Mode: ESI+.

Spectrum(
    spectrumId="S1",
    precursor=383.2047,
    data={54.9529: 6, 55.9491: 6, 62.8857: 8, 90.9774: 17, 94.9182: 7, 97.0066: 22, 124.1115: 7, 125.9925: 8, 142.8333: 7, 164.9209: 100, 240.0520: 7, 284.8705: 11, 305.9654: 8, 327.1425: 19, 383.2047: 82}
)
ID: Ion formula probably C18H32NaO7+. This spectrum alone may not be enough to confirm it. Some main peaks are unassigned, so the spectrum may be mixed. Eluted at 0.5 min. Collision energy 27.5.

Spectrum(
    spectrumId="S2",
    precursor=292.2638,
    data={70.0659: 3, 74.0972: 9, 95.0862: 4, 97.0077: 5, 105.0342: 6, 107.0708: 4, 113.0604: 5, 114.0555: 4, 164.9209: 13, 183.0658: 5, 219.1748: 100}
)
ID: Formula candidates: C19H34NO+ (score 0.56, explains 34%). The first would be C19H33NO as [M+H]+. Assuming C19H34NO+: peaks explained: 219.1748 C15H23O+, 105.0342 C7H5O+, 95.0862 C7H11+, 74.0972 C4H12N+. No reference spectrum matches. The spectrum may be mixed. Eluted at 0.9 min. Collision energy 27.5.

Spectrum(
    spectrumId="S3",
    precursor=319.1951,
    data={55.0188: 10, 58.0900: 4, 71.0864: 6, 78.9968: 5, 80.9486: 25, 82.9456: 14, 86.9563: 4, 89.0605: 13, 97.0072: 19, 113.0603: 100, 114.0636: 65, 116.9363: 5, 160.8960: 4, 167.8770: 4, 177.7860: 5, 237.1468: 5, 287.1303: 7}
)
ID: Ion formula C15H28NO6+; adduct and structure open. The selected precursor is its M+1 isotope peak. Eluted at 1.1 min. Collision energy 27.5.

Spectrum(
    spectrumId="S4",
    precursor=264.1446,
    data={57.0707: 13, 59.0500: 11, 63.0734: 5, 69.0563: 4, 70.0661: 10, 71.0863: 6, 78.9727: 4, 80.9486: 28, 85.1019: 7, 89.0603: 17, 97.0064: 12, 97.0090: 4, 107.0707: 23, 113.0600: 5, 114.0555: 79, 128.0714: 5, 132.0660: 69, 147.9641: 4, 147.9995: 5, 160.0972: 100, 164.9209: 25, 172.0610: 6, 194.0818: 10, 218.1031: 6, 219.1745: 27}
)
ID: Ion formula probably C11H22NO6+. The spectrum may be mixed. Eluted at 1.2 min. Collision energy 27.5.
Peak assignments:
57.0707 = C4H9+
59.0500 = C3H7O+
70.0661 = C4H8N+
71.0863 = C5H11+
85.1019 = C6H13+
89.0603 = C4H9O2+
107.0707 = C4H11O3+
113.0600 = C6H9O2+
114.0555 = C5H8NO2+
128.0714 = C6H10NO2+
132.0660 = C5H10NO3+
160.0972 = C7H14NO3+
194.0818 = C10H12NO3+ loss of CH10O3
218.1031 = C9H16NO5+ loss of C2H6O

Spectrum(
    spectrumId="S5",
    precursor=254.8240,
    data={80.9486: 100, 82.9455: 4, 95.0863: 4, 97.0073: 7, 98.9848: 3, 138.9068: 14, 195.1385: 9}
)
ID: Likely salt cluster ion: Cl4Na5+. The spectrum may be mixed. Eluted at 1.3 min. Collision energy 27.5.

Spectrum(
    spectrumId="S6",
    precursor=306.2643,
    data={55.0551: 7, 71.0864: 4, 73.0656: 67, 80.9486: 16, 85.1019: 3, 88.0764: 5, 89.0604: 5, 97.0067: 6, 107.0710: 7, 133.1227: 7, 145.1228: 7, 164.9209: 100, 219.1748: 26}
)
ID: Ion formula probably C16H36NO4+. This ion alone may not settle the call. Some main peaks are unassigned, so the spectrum may be mixed. The spectrum may be mixed. Eluted at 1.3 min. Collision energy 27.5.

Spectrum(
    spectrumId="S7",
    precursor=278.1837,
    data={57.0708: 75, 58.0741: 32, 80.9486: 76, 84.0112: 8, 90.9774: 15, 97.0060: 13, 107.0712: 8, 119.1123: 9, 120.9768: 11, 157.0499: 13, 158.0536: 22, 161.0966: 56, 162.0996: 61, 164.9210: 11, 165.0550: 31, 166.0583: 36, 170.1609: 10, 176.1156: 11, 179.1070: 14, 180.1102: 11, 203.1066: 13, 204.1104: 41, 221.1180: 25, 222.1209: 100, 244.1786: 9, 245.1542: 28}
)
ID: Ion formula probably C17H25O3+. The selected precursor is its M+1 isotope peak. Eluted at 1.5 min. Collision energy 27.5.

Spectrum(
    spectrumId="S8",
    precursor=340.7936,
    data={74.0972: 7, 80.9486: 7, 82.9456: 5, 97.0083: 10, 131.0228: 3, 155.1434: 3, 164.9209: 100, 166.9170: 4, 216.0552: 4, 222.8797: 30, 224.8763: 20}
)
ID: Reads as inorganic or metal-containing ion. Eluted at 1.6 min. Collision energy 27.5.

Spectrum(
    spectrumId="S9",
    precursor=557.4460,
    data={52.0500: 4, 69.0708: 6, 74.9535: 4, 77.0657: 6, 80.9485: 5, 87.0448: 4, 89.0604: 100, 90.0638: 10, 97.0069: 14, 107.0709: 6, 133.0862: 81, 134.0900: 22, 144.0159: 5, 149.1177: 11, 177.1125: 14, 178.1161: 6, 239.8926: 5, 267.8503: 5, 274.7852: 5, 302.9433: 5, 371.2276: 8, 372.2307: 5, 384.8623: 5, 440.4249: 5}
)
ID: [M+NH4]+ of C28H58O9; a weak lead is Octaethylene glycol monododecyl ether, CCCCCCCCCCCCOCCOCCOCCOCCOCCOCCOCCOCCO or something close to it. Likely class: Organooxygen compounds. The selected precursor is its M+1 isotope peak. Eluted at 2.1 min. Collision energy 27.5.

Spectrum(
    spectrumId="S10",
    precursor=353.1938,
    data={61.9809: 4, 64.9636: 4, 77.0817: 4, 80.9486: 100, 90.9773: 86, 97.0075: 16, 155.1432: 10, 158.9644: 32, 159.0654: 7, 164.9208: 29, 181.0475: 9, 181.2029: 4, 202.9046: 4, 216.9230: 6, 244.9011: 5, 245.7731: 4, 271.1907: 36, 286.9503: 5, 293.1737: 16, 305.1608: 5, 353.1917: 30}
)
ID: Ion formula C17H30NaO6+; adduct and structure open. Some main peaks are unassigned, so the spectrum may be mixed. Eluted at 2.2 min. Collision energy 27.5.

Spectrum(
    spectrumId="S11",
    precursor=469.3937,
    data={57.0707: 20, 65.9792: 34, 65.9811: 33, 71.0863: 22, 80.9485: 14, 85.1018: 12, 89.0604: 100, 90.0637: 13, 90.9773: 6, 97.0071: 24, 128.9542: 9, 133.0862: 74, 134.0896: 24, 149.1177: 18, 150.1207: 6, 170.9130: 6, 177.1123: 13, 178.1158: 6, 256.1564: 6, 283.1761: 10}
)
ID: Likely formula C24H50O7 ([M+NH4]+, ion C24H54NO7+). Likely class: Organooxygen compounds. The selected precursor is its M+1 isotope peak. Eluted at 3.0 min. Collision energy 27.5.

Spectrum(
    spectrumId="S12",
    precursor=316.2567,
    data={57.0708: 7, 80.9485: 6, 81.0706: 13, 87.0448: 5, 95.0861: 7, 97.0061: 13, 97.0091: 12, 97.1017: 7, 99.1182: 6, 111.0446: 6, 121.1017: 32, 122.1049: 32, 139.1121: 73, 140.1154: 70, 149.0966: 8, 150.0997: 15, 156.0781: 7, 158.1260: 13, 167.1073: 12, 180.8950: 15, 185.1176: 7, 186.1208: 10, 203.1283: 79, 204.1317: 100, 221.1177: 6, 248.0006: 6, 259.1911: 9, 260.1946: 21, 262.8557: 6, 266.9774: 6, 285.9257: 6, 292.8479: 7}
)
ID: Ion formula C18H35O4+; adduct and structure open. The selected precursor is its M+1 isotope peak. The spectrum may be mixed. Eluted at 3.7 min. Collision energy 27.5.

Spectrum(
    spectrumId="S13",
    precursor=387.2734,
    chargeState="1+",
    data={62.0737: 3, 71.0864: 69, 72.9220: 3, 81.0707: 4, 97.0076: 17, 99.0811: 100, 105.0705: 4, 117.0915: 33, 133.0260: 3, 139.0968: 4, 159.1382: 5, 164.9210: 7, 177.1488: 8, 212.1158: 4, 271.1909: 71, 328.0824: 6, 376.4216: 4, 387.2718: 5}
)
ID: Likely formula C21H38O6 ([M+H]+, ion C21H39O6+). Likely class: Glycerolipids. Eluted at 4.0 min. Collision energy 27.5.
Possible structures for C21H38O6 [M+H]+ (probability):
30% Tricaproin (C6:0), CCCCCC(=O)OCC(COC(=O)CCCCC)OC(=O)CCCCC
70% not listed
Peak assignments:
71.0864 = C5H11+
99.0811 = C6H11O+
117.0915 = C6H13O2+
159.1382 = C9H19O2+
177.1488 = C9H21O3+
271.1909 = C15H27O4+
387.2718 = C21H39O6+ (precursor)

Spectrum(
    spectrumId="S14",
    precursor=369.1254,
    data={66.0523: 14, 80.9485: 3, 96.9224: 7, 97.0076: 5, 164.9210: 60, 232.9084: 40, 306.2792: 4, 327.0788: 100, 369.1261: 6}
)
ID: Ion formula probably C21H22O4P+. This spectrum alone may not be enough to confirm it. Some main peaks are unassigned, so the spectrum may be mixed. The spectrum may be mixed. Eluted at 5.7 min. Collision energy 27.5.

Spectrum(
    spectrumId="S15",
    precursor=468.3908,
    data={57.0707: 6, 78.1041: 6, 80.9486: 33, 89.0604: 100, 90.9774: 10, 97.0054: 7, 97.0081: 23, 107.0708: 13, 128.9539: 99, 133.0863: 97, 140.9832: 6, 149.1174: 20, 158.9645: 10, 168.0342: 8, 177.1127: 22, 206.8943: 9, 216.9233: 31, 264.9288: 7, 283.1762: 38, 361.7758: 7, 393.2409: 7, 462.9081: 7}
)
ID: Likely formula C24H50O7 ([M+NH4]+, ion C24H54NO7+). Likely class: Organooxygen compounds. Eluted at 10.1 min. Collision energy 27.5.
Possible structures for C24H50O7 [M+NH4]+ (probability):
19% Hexaethylene glycol monododecyl ether, CCCCCCCCCCCCOCCOCCOCCOCCOCCOCCO
81% not listed
Peak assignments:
57.0707 = C4H9+
107.0708 = C4H11O3+
149.1174 = C7H17O3+
283.1762 = C12H27O7+

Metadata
Sample origin: Homo sapiens
Instrument: Thermo Q Exactive Orbitrap
Strain: TERT-hWA
Extract: hexane phase
Time: day 0
Method: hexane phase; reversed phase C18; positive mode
Material: Adipocyte spheroids
Treatment: adipogenic differentiation cocktail
Study: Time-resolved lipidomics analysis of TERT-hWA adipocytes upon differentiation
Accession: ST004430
